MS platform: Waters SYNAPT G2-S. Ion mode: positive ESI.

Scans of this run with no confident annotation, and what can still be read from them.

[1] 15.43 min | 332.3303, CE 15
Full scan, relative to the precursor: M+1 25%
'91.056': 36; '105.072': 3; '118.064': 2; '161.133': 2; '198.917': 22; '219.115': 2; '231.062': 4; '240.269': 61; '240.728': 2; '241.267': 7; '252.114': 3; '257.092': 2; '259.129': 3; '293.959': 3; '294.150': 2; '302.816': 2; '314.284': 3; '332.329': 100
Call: [M]+ of C23H42N; a weak lead is Benzyl-dimethyl-tetradecylammonium, CCCCCCCCCCCCCC[N+](C)(C)Cc1ccccc1 or something close to it. This scan alone may not settle the call. Estimated probability 0.58.
Peaks: 332.329 C23H42N+ precursor; 240.269 C16H34N+ (loss of C7H8); 161.133 C12H17+; 91.056 C7H7+
Candidates, with the chance of each: Benzyl-dimethyl-tetradecylammonium, CCCCCCCCCCCCCC[N+](C)(C)Cc1ccccc1 as [M]+ (58%); N-benzylhexadecan-1-amine, CCCCCCCCCCCCCCCCNCc1ccccc1 as [M+H]+ (4%); Piptamine(antibiotic), CCCCCCCCCCCCCCCN(C)Cc1ccccc1 as [M+H]+ (3%); not listed (35%)

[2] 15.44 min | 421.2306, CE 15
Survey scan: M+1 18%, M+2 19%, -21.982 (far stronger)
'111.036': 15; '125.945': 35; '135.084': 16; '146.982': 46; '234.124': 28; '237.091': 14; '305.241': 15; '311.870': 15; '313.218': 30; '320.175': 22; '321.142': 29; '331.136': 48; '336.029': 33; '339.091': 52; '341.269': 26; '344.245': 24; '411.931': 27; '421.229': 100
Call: Tentative composition C18H39NaO7P+. This ion alone may not settle the call.

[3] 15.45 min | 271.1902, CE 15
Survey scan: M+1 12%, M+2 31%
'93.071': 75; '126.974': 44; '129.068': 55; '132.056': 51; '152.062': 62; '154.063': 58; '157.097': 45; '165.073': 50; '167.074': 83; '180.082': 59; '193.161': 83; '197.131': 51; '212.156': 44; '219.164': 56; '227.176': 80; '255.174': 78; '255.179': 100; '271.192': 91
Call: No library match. No confident formula. Fragments with one fitting formula: 93.071 C7H9+.
